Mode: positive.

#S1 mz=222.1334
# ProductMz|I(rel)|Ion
55.055|0.08|C4H7+ (loss of C5H13NO5)
79.054|0.10|C6H7+ (loss of C3H13NO5)
81.070|0.12|C6H9+ (loss of C3H11NO5)
87.044|1.00|C4H7O2+ (loss of C5H13NO3)
95.086|0.21|C7H11+ (loss of C2H9NO5)
97.065|0.15|C6H9O+ (loss of C3H11NO4)
105.070|0.15|C8H9+ (loss of CH11NO5)
113.060|0.09|C6H9O2+ (loss of C3H11NO3)
123.080|0.31|C8H11O+ (loss of CH9NO4)
125.060|0.18|C7H9O2+ (loss of C2H11NO3)
159.080|0.15|
177.091|0.10|
187.075|0.09|
205.086|0.11|
Interpretation: Tentative composition C9H20NO5+. (p = 0.59). Elutes at 131 s.

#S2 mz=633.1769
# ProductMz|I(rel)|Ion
69.034|0.05|C4H5O+
107.049|0.14|C7H7O+
123.044|0.22|C7H7O2+
140.068|0.07|
165.054|0.16|C9H9O3+
177.054|0.22|C10H9O3+
185.042|0.08|C6H10NaO5+
271.059|0.23|
305.099|0.16|C14H18NaO6+
309.130|0.06|C14H22NaO6+
351.069|0.26|C14H16NaO9+
471.127|0.58|C22H24NaO10+ (loss of C6H10O5)
472.127|0.15|
633.180|1.00|precursor
Interpretation: Tentative composition C28H34NaO15+. (p = 0.87). Elutes at 133 s.

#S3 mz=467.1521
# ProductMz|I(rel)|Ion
85.028|0.10|C4H5O2+
107.049|0.10|C7H7O+
113.021|0.09|C3H6NaO3+
121.064|0.04|C8H9O+
137.059|0.10|C8H9O2+
140.068|0.04|
147.044|0.05|C9H7O2+
151.039|0.07|C8H7O3+
153.018|0.07|C7H5O4+
185.042|0.12|C6H10NaO5+
230.055|0.05|C11H11NaO4+•
259.079|0.04|C9H16NaO7+
289.070|0.11|
467.152|1.00|precursor
Interpretation: Tentative composition C20H28NaO11+. (p = 0.86). Elutes at 135 s.

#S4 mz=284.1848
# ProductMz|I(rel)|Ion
69.070|0.16|C5H9+
81.070|0.04|
93.070|0.04|
95.086|0.04|
96.044|1.00|C5H6NO+ (loss of C10H20O3)
97.048|0.05|
99.080|0.06|C6H11O+ (loss of C9H15NO3)
139.112|0.05|C9H15O+ (loss of C6H11NO3)
165.018|0.13|
171.138|0.09|C10H19O2+ (loss of C5H7NO2)
183.029|0.16|
252.160|0.07|C14H22NO3+ (loss of CH4O)
253.106|0.04|
284.185|0.60|precursor
Interpretation: Tentative composition C15H26NO4+. (p = 0.78). Elutes at 135 s.

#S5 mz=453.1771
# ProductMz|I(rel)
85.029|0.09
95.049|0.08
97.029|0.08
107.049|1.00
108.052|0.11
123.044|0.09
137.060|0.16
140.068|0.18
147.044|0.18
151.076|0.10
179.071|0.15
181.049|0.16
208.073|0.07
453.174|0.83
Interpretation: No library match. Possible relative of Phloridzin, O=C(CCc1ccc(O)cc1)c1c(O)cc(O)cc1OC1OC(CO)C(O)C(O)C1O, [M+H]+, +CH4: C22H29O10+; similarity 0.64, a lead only. Formula: undetermined. Small ions: 123.044 C7H7O2+, 97.029 C5H5O2+, 95.049 C6H7O+, 85.029 C4H5O2+. Elutes at 137 s.

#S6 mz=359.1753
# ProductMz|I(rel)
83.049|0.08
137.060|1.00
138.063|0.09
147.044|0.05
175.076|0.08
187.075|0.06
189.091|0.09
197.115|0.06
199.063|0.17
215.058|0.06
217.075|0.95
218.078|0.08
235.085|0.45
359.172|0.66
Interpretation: Likely metal adduct ion. (p = 0.52). Elutes at 139 s.

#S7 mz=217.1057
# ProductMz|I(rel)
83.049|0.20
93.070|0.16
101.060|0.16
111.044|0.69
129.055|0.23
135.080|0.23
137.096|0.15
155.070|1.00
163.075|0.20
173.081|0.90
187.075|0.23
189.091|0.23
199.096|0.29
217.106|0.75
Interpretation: Tentative composition C9H14N4NaO+. Elutes at 140 s.

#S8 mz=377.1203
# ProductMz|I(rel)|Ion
81.070|0.13|C6H9+
85.029|0.12|C4H5O2+
95.049|0.12|C6H7O+
95.086|0.11|C7H11+
107.049|0.18|C7H7O+
121.101|0.09|C9H13+
135.080|0.10|C9H11O+
137.060|0.17|C8H9O2+
137.096|0.12|C9H13O+
151.039|0.13|C8H7O3+
151.075|0.11|C9H11O2+
167.070|0.10|C9H11O3+
177.055|0.10|C10H9O3+
377.119|1.00|precursor
Interpretation: Tentative composition C17H22NaO8+. Another ion of the same compound would help confirm this. (p = 0.80). Elutes at 140 s.

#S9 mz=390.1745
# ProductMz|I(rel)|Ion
57.034|0.56|C3H5O+
85.029|0.07|C4H5O2+
107.049|0.10|C7H7O+
107.085|0.32|C8H11+
137.060|0.07|C8H9O2+
149.023|0.37|C8H5O3+
149.096|0.07|C10H13O+
167.107|1.00|C10H15O2+
168.110|0.11|
192.039|0.18|
211.097|0.96|C11H15O4+ (loss of C6H13NO5)
212.100|0.13|
267.122|0.15|C14H19O5+ (loss of C3H9NO4)
309.134|0.07|C16H21O6+ (loss of CH7NO3)
Interpretation: Tentative composition C17H28NO9+. Another ion of the same compound would help confirm this. (p = 0.81). Elutes at 140 s.

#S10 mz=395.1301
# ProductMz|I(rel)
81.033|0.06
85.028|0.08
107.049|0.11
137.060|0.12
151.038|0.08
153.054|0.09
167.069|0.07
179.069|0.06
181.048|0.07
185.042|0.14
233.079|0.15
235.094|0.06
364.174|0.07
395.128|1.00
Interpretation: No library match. Formula candidates: C17H24NaO9+ (score 0.24, explains 95%). Precursor loses C6H10O5 to 233.079. Small ions: 85.028 C4H5O2+. Elutes at 141 s.

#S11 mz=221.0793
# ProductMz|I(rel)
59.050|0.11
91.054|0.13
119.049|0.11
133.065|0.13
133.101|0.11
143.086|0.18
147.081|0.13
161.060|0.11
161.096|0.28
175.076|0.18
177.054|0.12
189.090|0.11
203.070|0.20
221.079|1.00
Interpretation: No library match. Formula: undetermined. Small ions: 143.086 C11H11+, 133.101 C10H13+, 91.054 C7H7+, 59.050 C3H7O+. Commonly read as 91.054 (benzyl or tropylium), though other structures fit. Elutes at 141 s.

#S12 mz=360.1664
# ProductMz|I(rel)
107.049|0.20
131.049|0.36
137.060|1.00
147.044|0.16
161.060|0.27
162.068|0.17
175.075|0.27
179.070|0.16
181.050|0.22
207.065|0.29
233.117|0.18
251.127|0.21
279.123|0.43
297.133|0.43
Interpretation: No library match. Formula candidates: C16H26NO8+ (score 0.17, explains 91%). Elutes at 146 s.

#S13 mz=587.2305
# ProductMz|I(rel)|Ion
85.029|0.14|C4H5O2+
97.028|0.18|C5H5O2+
107.049|0.08|C7H7O+
123.044|1.00|C7H7O2+
124.047|0.09|
127.039|0.04|C6H7O3+
135.080|0.16|C9H11O+
137.060|0.06|C8H9O2+
145.050|0.06|C6H9O4+
187.112|0.07|C13H15O+
215.107|0.06|C14H15O2+
233.117|0.12|C14H17O3+
245.117|0.09|C15H17O3+
263.127|0.15|C15H19O4+
Interpretation: Tentative composition C28H35N4O10+. This scan alone may not settle the call. (p = 0.53). Elutes at 149 s.

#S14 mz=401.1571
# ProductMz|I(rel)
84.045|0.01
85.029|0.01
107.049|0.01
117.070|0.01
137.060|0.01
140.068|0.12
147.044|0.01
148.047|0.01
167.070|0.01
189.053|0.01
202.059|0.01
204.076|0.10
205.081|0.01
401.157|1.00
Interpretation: Tentative composition C20H26NaO7+. This scan alone may not settle the call. Elutes at 150 s.

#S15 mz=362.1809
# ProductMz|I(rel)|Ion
107.085|0.12|C8H11+
149.060|0.11|C9H9O2+
151.039|0.24|C8H7O3+
167.070|0.13|C9H11O3+ (loss of C7H17NO5)
167.107|0.53|C10H15O2+ (loss of C6H13NO6)
168.110|0.06|
178.062|0.09|
263.127|1.00|C15H19O4+ (loss of CH9NO4)
264.131|0.17|
281.137|0.35|C15H21O5+ (loss of CH7NO3)
282.141|0.07|
299.146|0.07|
309.132|0.15|C16H21O6+ (loss of 2 H2O + NH3)
327.143|0.16|C16H23O7+ (loss of H2O + NH3)
Interpretation: C16H28NO8+; most likely C16H24O8 as [M+NH4]+. No structure assigned. (p = 0.80). Elutes at 156 s.

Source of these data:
Sample origin: Mus musculus
MS platform: Q Exactive
Study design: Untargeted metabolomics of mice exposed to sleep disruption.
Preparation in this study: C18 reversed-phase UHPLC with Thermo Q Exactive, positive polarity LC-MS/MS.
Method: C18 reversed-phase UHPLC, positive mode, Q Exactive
Strain: C57BL/6N
Treatment: sleep disruption (group not specified)
Title: ONR MouseStudy
